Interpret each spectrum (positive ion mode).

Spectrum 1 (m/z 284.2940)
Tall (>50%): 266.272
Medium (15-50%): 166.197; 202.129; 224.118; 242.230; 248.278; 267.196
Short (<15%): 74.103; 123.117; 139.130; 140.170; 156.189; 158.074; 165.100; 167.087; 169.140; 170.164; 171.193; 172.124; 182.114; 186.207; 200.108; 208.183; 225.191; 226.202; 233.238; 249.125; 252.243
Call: Ion formula probably C18H38NO+. Much of the strong signal is not assigned to this ion. RT 2015 s.

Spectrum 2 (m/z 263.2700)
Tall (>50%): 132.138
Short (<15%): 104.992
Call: Ion formula probably C14H35N2O2+. Confidence 0.74. RT 2020 s.
Annotated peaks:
- 132.138 = C7H18NO+

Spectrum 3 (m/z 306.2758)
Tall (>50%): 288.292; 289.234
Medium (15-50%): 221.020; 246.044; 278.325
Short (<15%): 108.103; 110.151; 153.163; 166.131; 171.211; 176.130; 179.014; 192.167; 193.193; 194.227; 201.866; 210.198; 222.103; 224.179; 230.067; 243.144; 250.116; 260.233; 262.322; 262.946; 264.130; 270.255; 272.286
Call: Ion formula probably C18H37NNaO+. This ion alone may not settle the call. Much of the strong signal is not assigned to this ion. RT 1973 s.

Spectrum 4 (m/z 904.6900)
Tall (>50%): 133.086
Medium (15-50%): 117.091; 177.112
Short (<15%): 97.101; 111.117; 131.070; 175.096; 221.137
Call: Tentatively CCCCCCCCCCCCCCCCCCOCCOCCOCCOCCOCCOCCOCCOCCOCCOCCOCCOCCOCCOCCO or a related isomer (C46H94O15, [M+NH4]+). Confidence 0.52. RT 1938 s.
Candidates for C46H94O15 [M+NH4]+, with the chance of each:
- 0.36 CCCCCCCCCCCCCCCCCCOCCOCCOCCOCCOCCOCCOCCOCCOCCOCCOCCOCCOCCOCCO
- 0.64 none of these
Annotated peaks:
- 221.137 = C10H21O5+
- 177.112 = C8H17O4+
- 175.096 = C8H15O4+
- 133.086 = C6H13O3+
- 131.070 = C6H11O3+
- 117.091 = C6H13O2+
- 111.117 = C8H15+
- 97.101 = C7H13+

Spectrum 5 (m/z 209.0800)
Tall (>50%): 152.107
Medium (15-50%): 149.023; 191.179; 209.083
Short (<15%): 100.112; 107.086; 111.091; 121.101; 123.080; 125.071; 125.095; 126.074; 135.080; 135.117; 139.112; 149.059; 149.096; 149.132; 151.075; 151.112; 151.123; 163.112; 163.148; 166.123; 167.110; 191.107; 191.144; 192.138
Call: Ion formula probably C11H13O4+. RT 1974 s.

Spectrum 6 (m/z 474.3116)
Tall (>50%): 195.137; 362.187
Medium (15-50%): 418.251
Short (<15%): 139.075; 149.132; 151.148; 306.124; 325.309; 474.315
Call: Tentative formulas, best first: C28H45NO3P+ (score 0.18, explains 75%). Mass differences fit C4H8 to 418.251. RT 1953 s.

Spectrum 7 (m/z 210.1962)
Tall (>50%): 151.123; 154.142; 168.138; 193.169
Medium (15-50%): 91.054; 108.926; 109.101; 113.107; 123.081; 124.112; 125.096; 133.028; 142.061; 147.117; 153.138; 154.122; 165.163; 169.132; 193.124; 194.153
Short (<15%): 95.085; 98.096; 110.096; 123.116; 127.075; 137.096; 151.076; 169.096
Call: The ion is C12H24N3+. A better scan would help confirm this. RT 2033 s.

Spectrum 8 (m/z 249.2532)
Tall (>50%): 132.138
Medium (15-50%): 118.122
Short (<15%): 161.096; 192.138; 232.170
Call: Small ions: 132.138 C7H18NO+, 118.122 C6H16NO+. RT 1941 s.

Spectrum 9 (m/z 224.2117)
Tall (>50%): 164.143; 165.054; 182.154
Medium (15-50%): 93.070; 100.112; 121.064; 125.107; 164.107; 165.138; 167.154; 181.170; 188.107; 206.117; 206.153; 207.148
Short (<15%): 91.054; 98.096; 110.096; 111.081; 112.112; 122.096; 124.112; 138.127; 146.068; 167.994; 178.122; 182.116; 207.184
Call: Ion formula probably C13H26N3+. The call may need more than this one scan. RT 1939 s.

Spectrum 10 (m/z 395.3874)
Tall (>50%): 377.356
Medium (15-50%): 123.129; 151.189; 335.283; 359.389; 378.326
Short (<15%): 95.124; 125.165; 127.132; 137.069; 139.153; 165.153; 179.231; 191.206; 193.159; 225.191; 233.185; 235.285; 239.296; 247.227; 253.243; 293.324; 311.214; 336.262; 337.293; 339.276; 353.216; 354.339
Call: The ion is C26H51O2+. A better scan would help confirm this. Much of the strong signal is not assigned to this ion. RT 2033 s.

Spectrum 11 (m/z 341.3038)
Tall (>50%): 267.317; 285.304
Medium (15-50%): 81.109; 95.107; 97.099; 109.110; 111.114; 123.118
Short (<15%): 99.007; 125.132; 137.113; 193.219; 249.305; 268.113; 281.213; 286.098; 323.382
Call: Ion formula probably C21H41O3+. This ion alone may not settle the call. Much of the strong signal is not assigned to this ion. RT 1994 s.

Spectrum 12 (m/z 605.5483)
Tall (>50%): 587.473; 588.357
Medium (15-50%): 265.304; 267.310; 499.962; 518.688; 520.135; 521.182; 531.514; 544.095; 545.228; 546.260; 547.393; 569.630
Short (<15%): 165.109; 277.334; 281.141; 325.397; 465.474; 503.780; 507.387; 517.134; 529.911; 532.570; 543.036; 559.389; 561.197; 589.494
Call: The ion is C39H73O4+. A better scan would help confirm this. Much of the strong signal is not assigned to this ion. RT 1980 s.

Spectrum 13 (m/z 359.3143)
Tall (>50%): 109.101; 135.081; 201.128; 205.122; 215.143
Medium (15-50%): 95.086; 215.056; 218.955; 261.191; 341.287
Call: Ion formula probably C21H43O4+. RT 1994 s.

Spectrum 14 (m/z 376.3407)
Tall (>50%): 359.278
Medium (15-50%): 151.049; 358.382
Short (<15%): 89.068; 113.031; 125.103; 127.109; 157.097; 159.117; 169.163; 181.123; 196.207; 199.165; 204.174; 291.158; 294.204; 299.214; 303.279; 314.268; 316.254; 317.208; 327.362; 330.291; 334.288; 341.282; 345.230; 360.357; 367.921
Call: Ion formula probably C21H46NO4+. This ion alone may not settle the call. Much of the strong signal is not assigned to this ion. RT 1996 s.

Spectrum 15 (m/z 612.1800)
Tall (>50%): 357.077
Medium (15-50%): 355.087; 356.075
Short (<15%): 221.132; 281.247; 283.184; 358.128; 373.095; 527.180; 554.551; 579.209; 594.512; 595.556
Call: Tentative formulas, best first: C29H30N3O12+ (score 0.09, explains 62%). RT 1966 s.

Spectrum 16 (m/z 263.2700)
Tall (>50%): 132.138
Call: Ion formula probably C14H35N2O2+. Confidence 0.74. RT 1928 s.
Annotated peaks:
- 132.138 = C7H18NO+

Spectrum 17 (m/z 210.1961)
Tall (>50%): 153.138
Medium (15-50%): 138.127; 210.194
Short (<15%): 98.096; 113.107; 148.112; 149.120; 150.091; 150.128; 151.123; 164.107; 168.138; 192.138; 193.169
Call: Likely formula C12H23N3 ([M+H]+, ion C12H24N3+). Confidence 0.85. RT 1944 s.
Annotated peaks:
- 210.194 = C12H24N3+ precursor
- 193.169 = C12H21N2+
- 153.138 = C9H17N2+
- 151.123 = C9H15N2+
- 150.128 = C10H16N+
- 149.120 = C10H15N+•
- 138.127 = C9H16N+
- 113.107 = C6H13N2+
- 98.096 = C6H12N+

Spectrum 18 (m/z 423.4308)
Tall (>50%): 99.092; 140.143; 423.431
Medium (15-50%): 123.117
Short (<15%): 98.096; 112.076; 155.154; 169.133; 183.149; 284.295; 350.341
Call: Tentatively N-(2,2,6,6-tetramethylpiperidin-4-yl)octadecanamide, CCCCCCCCCCCCCCCCCC(=O)NC1CC(C)(C)NC(C)(C)C1 or a related isomer (C27H54N2O, [M+H]+). Confidence 0.65. RT 2018 s.
Candidates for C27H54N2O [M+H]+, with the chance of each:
- 0.65 N-(2,2,6,6-tetramethylpiperidin-4-yl)octadecanamide, CCCCCCCCCCCCCCCCCC(=O)NC1CC(C)(C)NC(C)(C)C1
- 0.35 none of these
Annotated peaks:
- 423.431 = C27H55N2O+ precursor
- 350.341 = C23H44NO+
- 183.149 = C10H19N2O+
- 169.133 = C9H17N2O+
- 155.154 = C9H19N2+
- 140.143 = C9H18N+
- 123.117 = C9H15+
- 112.076 = C6H10NO+
- 99.092 = C5H11N2+
- 98.096 = C6H12N+

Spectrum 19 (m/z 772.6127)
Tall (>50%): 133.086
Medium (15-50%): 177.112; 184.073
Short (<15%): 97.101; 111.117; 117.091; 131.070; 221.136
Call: Small ions: 133.086 C6H13O3+, 131.070 C6H11O3+, 117.091 C6H13O2+, 111.117 C8H15+, 97.101 C7H13+. RT 2038 s.

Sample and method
Organism: Homo sapiens
Mass spectrometer: LTQ Orbitrap Velos
Study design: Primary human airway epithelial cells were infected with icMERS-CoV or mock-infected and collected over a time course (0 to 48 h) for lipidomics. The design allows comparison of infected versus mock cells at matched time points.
Preparation in this study: MPLEx chloroform/methanol extraction; lipid (organic) phase analysed by LC-MS/MS on LTQ Orbitrap Velos, positive mode, HSS T3 column.
Time: 0 h
Extract: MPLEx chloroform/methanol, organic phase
Material: primary human airway epithelial cells
Treatment: icMERS-CoV infection
Method: lipidomics, positive mode, LTQ Orbitrap Velos, HSS T3 column
Title: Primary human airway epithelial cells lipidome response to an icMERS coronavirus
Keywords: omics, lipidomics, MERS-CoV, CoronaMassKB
